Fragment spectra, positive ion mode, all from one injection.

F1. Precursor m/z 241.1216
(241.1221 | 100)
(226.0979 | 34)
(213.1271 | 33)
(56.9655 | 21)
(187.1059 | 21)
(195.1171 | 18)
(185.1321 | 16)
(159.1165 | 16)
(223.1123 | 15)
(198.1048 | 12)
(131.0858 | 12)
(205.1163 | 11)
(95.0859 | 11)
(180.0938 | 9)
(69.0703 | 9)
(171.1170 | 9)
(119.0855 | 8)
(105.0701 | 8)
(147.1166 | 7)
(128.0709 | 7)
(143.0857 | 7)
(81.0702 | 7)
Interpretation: Tentative composition C16H17O2+. A better scan would help confirm this. (p = 0.85). Retention 249 s.

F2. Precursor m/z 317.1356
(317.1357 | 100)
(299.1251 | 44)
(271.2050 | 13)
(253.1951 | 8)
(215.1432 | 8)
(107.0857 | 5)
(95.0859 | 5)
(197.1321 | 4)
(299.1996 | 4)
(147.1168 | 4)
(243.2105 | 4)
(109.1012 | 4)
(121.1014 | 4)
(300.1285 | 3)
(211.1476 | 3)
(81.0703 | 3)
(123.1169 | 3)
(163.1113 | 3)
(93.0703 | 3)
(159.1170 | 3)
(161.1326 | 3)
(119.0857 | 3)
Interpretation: C16H22NaO5+; most likely C16H22O5 as [M+Na]+. No structure assigned. (p = 0.75). Retention 250 s.

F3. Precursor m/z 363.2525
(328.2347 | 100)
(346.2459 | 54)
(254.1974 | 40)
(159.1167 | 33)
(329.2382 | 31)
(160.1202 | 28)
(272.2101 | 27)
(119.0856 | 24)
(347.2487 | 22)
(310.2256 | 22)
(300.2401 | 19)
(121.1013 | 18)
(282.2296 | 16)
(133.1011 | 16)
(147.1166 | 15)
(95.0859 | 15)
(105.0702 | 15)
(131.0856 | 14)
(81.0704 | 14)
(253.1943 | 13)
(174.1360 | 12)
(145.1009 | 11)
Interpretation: Main product ions: 159.1167 C12H15+, 119.0856 C9H11+. Tentative composition C22H35O4+. Much of the strong signal is not assigned to this ion. Retention 250 s.

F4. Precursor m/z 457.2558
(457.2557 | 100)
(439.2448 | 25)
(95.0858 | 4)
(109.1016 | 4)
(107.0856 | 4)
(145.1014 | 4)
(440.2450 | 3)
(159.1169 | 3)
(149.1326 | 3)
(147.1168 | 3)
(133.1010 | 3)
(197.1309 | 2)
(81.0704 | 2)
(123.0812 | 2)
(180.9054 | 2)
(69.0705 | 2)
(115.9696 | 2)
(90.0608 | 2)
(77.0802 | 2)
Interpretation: Assigned ions: 439.2448 C25H36NaO5+, 159.1169 C12H15+, 145.1014 C11H13+, 109.1016 C8H13+, 107.0856 C8H11+, 95.0858 C7H11+. C25H38NaO6+; most likely C25H38O6 as [M+Na]+. No structure assigned. (p = 0.83). Retention 250 s.

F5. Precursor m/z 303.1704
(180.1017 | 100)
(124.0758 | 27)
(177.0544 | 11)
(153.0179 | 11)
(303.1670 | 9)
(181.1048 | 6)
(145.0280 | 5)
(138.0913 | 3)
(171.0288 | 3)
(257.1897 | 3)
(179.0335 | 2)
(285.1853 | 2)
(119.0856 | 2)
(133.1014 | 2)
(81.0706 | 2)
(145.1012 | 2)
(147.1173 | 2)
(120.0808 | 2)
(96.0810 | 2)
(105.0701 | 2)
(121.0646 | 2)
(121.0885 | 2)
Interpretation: Tentative composition C17H23N2O3+. Possibly formed in the source. (p = 0.74). Retention 250 s.

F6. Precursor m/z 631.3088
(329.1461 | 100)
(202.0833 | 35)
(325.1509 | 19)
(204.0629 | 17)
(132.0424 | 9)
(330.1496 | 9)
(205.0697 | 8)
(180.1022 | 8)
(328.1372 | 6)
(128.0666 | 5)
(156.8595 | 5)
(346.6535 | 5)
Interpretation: Fragment formulas: 328.1372 C13H23NNaO7+, 325.1509 C14H21N4O5+, 205.0697 C7H10N4NaO2+, 204.0629 C9H11NNaO3+, 180.1022 C10H14NO2+, 132.0424 C6H7NNaO+. Tentative composition C33H44N4NaO7+. (p = 0.51). Retention 251 s.
Ranked candidates for C33H44N4O7 [M+Na]+: 0.25 CCC1=C(C)C(Cc2[nH]c(Cc3[nH]c(CC4NC(=O)C(C)=C4CCO)c(C)c3CCC(=O)O)c(CCC(=O)O)c2C)NC1=O | 0.75 other

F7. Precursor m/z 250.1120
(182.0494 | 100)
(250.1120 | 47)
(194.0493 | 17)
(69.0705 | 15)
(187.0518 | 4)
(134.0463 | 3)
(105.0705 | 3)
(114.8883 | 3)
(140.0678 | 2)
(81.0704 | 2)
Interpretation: Fragment formulas: 194.0493 C7H8N5S+, 182.0494 C6H8N5S+, 69.0705 C5H9+. [M+H]+ of C11H15N5S; best candidate, uncertain: N-(3-methylbut-2-enyl)-2-methylsulfanyl-7H-purin-6-amine, CSc1nc(NCC=C(C)C)c2[nH]cnc2n1. (p = 0.61). Retention 253 s.
Ranked candidates for C11H15N5S [M+H]+: 0.61 N-(3-methylbut-2-enyl)-2-methylsulfanyl-7H-purin-6-amine, CSc1nc(NCC=C(C)C)c2[nH]cnc2n1 | 0.39 other

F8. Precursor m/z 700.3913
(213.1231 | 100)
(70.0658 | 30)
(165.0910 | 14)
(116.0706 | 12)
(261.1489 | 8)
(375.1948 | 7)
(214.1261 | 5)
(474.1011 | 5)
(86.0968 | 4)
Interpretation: Low-mass fragments fit 116.0706 C5H10NO2+, 70.0658 C4H8N+. Commonly read as 70.0658 (proline immonium), though other structures fit. Retention 253 s.

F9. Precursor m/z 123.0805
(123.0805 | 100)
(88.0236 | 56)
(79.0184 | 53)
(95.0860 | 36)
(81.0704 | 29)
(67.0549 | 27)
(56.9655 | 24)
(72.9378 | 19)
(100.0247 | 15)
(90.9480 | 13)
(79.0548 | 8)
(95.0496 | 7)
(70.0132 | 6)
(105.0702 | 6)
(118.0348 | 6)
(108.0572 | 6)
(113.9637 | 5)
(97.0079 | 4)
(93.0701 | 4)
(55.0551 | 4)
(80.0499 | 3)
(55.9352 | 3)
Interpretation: C8H11O+; most likely C8H10O as [M+H]+. No structure assigned. (p = 0.98). Retention 255 s.

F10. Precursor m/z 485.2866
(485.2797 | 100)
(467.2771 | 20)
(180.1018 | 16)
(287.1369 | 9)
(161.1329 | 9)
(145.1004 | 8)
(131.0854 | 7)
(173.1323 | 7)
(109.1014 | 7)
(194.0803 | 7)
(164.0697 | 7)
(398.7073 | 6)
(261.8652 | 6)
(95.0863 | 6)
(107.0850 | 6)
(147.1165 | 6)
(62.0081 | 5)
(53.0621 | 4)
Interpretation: Precursor loses H2O to 467.2771. Low-mass fragments fit 173.1323 C13H17+, 161.1329 C12H17+, 147.1165 C11H15+, 131.0854 C10H11+, 109.1014 C8H13+, 107.0850 C8H11+, 95.0863 C7H11+. Retention 256 s.

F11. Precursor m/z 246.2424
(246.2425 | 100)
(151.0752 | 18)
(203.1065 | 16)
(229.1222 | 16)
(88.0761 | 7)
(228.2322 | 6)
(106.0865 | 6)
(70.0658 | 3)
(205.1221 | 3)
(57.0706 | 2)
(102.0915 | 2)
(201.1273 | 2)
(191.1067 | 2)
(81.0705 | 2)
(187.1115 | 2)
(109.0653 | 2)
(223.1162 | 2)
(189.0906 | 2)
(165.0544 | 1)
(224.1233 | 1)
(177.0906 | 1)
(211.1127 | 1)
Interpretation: Ion formula C14H32NO2+; adduct and structure open. Retention 257 s.

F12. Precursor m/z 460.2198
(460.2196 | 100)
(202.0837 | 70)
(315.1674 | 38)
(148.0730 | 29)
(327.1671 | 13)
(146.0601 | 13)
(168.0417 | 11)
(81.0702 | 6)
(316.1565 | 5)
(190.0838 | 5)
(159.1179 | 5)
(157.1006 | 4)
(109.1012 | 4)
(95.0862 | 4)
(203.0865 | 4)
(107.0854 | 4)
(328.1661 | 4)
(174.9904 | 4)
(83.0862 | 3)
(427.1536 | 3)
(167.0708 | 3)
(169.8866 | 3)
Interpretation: Fragments: 315.1674 C16H24N2NaO3+, 202.0837 C10H13NNaO2+, 148.0730 C7H11NNaO+. Tentative composition C25H31N3NaO4+. (p = 0.66). Retention 257 s.

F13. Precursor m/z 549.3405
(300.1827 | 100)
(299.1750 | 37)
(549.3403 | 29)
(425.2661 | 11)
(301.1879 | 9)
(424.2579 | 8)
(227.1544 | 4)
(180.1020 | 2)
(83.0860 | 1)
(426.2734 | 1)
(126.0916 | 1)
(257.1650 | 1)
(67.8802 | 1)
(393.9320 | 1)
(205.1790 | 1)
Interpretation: Tentative composition C32H45N4O4+. A better scan would help confirm this. (p = 0.69). Retention 258 s.

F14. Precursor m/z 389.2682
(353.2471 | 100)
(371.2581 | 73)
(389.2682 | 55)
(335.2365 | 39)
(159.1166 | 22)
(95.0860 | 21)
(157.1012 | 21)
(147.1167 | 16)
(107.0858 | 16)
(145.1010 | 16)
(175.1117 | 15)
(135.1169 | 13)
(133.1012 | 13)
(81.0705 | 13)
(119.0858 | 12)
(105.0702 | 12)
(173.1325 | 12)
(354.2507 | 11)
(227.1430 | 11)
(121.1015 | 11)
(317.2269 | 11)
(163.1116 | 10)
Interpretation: Likely CC(CCC(=O)O)C1CCC2C3C(O)C(O)C4CC(O)CCC4(C)C3CC(O)C12C or a close isomer (C24H40O6, [M+H-2H2O]+). Likely class: Steroids and steroid derivatives. (p = 0.82). Retention 261 s.
Ranked candidates: 0.11 3beta,7alpha,12alpha-Trihydroxychol-5-en-24-oic Acid, CC(CCC(=O)O)C1CCC2C3C(O)C=C4CC(O)CCC4(C)C3CC(O)C12C as [M+H-H2O]+ | 0.05 CC(CCC(=O)O)C1CCC2C3C(O)C(O)C4CC(O)CCC4(C)C3CC(O)C12C as [M+H-2H2O]+ | 0.04 CC(CCC(=O)O)C1CCC2C3C(=O)C(O)C4CC(O)CCC4(C)C3CCC12C as [M+H-H2O]+ | 0.80 other

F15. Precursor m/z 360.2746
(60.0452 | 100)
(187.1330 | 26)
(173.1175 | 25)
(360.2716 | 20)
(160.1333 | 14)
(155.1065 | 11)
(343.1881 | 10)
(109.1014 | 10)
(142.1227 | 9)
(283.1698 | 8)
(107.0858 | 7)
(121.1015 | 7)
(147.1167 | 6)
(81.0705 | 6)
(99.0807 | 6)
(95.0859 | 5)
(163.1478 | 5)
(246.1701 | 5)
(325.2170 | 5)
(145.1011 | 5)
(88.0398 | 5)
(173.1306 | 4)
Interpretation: C19H38NO5+; most likely C19H37NO5 as [M+H]+. No structure assigned. (p = 0.83). Retention 262 s.

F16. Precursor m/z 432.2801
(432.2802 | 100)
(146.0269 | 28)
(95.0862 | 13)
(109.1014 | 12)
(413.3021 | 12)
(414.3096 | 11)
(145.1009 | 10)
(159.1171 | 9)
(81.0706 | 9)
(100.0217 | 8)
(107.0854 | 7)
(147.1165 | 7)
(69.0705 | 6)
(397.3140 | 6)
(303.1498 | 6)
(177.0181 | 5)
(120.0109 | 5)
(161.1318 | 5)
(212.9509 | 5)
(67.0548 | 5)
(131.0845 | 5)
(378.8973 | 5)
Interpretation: Tentative composition C24H40NaO5+. What was isolated is the M+1 isotope of that ion. Retention 262 s.

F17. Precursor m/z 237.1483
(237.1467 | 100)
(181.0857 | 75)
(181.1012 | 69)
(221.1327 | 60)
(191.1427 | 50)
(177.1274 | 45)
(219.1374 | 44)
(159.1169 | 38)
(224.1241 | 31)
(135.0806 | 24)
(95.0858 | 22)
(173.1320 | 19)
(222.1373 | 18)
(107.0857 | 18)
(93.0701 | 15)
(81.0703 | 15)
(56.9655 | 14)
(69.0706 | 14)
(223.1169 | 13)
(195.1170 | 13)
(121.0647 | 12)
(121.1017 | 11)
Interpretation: Precursor loses H2O to 219.1374, CH2O2 to 191.1427, C4H8 to 181.0857, C2H4O2 to 177.1274. Low-mass fragments fit 173.1320 C13H17+, 159.1169 C12H15+, 135.0806 C9H11O+, 107.0857 C8H11+, 95.0858 C7H11+, 93.0701 C7H9+, 81.0703 C6H9+, 69.0706 C5H9+. Retention 263 s.

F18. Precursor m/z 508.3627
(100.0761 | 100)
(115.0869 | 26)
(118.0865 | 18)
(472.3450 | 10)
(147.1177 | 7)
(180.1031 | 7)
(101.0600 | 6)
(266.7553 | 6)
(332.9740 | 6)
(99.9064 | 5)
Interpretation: Tentatively Val-CA, CC(C)C(NC(=O)CCC(C)C1CCC2C3C(O)CC4CC(O)CCC4(C)C3CC(O)C12C)C(=O)O or a related isomer (C29H49NO6, [M+H]+). (p = 0.62). Retention 265 s.

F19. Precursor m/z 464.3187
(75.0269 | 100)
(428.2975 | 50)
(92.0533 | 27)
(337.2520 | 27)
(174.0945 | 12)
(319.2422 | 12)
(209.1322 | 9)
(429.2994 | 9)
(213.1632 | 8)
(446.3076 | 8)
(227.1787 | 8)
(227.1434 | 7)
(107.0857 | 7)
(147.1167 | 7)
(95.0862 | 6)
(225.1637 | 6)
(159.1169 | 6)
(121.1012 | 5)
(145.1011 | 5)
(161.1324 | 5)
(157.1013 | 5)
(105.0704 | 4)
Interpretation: Fragment formulas: 428.2975 C27H42NOS+, 337.2520 C24H33O+, 319.2422 C24H31+, 174.0945 C8H16NOS+, 92.0533 C3H10NS+, 75.0269 C3H7S+. [M+H-H2O]+ of C27H47NO4S; best candidate, uncertain: CSCCNC(=O)CCC(C)C1CCC2C3C(O)CC4CC(O)CCC4(C)C3CC(O)C12C. Likely class: Steroids and steroid derivatives. (p = 0.57). Retention 268 s.
Ranked candidates for C27H47NO4S [M+H-H2O]+: 0.57 CSCCNC(=O)CCC(C)C1CCC2C3C(O)CC4CC(O)CCC4(C)C3CC(O)C12C | 0.09 CSCCNC(=O)CCC(C)C1CCC2C3C(O)C(O)C4CC(O)CCC4(C)C3CCC12C | 0.34 other

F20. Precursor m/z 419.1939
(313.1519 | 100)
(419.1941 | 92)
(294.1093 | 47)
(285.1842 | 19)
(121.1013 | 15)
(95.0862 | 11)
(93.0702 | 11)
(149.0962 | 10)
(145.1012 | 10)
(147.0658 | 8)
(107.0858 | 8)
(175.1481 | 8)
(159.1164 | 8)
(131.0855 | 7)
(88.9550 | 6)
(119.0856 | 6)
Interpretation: C23H28N2NaO4+; most likely C23H28N2O4 as [M+Na]+. No structure assigned. A better scan would help confirm this. (p = 0.75). Retention 268 s.

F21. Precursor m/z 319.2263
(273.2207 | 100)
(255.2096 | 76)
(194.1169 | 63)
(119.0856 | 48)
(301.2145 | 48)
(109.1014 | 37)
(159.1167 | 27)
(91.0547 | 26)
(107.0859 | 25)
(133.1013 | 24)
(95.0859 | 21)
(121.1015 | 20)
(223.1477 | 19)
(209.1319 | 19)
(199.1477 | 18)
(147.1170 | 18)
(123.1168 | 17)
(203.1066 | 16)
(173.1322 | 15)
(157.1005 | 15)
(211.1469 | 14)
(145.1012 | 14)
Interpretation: Precursor loses CH2O2 to 273.2207, CH2O2 + H2O to 255.2096. Low-mass fragments fit 159.1167 C12H15+, 133.1013 C10H13+, 121.1015 C9H13+, 119.0856 C9H11+, 109.1014 C8H13+, 107.0859 C8H11+, 95.0859 C7H11+, 91.0547 C7H7+. Commonly read as 91.0547 (benzyl or tropylium), though other structures fit. Retention 269 s.

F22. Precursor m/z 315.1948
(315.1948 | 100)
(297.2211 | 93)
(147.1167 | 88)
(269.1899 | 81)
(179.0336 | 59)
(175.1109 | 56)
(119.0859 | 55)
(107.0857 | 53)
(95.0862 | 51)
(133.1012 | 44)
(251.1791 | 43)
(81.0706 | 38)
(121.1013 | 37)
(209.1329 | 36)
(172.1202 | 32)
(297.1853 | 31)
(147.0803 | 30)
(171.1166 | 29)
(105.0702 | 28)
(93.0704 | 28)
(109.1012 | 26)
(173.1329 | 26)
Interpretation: Ion formula C20H27O3+; adduct and structure open. (p = 1.00). Retention 269 s.
Ranked candidates: 0.08 CC(C)(O)c1ccc2c(c1)C(O)CC1C(C)(C(=O)O)CCCC21C as [M+H-H2O]+ | 0.05 CC(C)c1ccc2c(c1)C(=O)CC1C(C)(C(=O)O)CCCC21C as [M+H]+ | 0.05 CC(C)c1ccc2c(c1)C(OO)CC1C(C)(C(=O)O)CCCC21C as [M+H-H2O]+ | 0.82 other

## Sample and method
Species: Rattus norvegicus
MS platform: Q Exactive
Time: time point 2
Strain: Sprague Dawley
Method: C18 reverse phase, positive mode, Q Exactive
Extract: methanol-water methanol-water (1:1)
Material: feces
Latitude and longitude as deposited: 42.06 N, 87.67 W
Treatment: prebiotic diet (GOS and polydextrose)
Title: ONR Primary - Stool and Plasma
MassIVE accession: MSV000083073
